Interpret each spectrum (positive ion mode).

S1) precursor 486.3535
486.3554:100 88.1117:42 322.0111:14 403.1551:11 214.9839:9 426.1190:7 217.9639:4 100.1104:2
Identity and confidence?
Tentative composition C28H49NNaO4+. Another ion of the same compound would help confirm this. Confidence 0.67. RT 263 s.
Assigned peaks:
- 88.1117 = C5H14N+
- 486.3554 = C28H49NNaO4+ precursor

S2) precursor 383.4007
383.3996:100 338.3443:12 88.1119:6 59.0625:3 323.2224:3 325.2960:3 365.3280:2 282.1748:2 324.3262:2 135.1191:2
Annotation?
Tentative composition C24H51N2O+. A better scan would help confirm this. Confidence 0.71. RT 268 s.
Assigned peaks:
- 88.1119 = C5H14N+
- 324.3262 = C21H42NO+ (loss of C3H9N)
- 338.3443 = C22H44NO+ (loss of C2H7N)
- 383.3996 = C24H51N2O+ precursor
Chance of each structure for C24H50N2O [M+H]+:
- N-[3-(dimethylamino)propyl]nonadecanamide, CCCCCCCCCCCCCCCCCCC(=O)NCCCN(C)C: 11%
- N-[4-(dimethylamino)butyl]octadecanamide, CCCCCCCCCCCCCCCCCC(=O)NCCCCN(C)C: 5%
- not listed: 84%

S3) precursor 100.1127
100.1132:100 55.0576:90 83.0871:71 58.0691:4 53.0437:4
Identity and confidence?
Ion formula C6H14N+; adduct and structure open. RT 238 s.

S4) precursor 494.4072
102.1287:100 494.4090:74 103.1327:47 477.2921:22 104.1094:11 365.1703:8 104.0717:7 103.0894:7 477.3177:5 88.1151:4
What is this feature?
By mass alone: 104.0717 C4H10NO2+, 102.1287 C6H16N+. No formula scored well. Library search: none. RT 248 s.

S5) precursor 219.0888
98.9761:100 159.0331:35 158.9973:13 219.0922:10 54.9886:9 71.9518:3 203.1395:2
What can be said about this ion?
Likely metal adduct ion. Confidence 0.71. RT 262 s.

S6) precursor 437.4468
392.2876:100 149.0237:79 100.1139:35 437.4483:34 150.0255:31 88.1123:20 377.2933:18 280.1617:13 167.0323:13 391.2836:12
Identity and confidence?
Tentative composition C28H57N2O+. A better scan would help confirm this. RT 269 s.

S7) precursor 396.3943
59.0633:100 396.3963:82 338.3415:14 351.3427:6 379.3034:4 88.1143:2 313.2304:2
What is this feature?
Tentative composition C24H50N3O+. Another ion of the same compound would help confirm this. RT 267 s.

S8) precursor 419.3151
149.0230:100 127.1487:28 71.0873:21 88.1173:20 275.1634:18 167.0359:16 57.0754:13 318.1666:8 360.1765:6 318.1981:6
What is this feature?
Likely formula C26H42O4 ([M+H]+, ion C26H43O4+). Class: Benzene and substituted derivatives. A better scan would help confirm this. Confidence 0.81. RT 263 s.
Assigned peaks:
- 127.1487 = C9H19+
- 149.0230 = C8H5O3+
- 275.1634 = C17H23O3+
Chance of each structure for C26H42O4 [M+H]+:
- Diisononyl phthalate, CC(C)CCCCCCOC(=O)c1ccccc1C(=O)OCCCCCCC(C)C: 25%
- Dinonyl phthalate, CCCCCCCCCOC(=O)c1ccccc1C(=O)OCCCCCCCCC: 5%
- bis(5-ethylheptyl) benzene-1,2-dicarboxylate, CCC(CC)CCCCOC(=O)c1ccccc1C(=O)OCCCCC(CC)CC: 5%
- bis(3,4,4-trimethylhexyl) benzene-1,2-dicarboxylate, CCC(C)(C)C(C)CCOC(=O)c1ccccc1C(=O)OCCC(C)C(C)(C)CC: 4%
- bis(4,6-dimethylheptyl) benzene-1,2-dicarboxylate, CC(C)CC(C)CCCOC(=O)c1ccccc1C(=O)OCCCC(C)CC(C)C: 4%
- not listed: 57%

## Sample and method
Run details: method: reversed-phase LC-MS, positive mode, QTOF; material: lipid standards; run type: standard
Project: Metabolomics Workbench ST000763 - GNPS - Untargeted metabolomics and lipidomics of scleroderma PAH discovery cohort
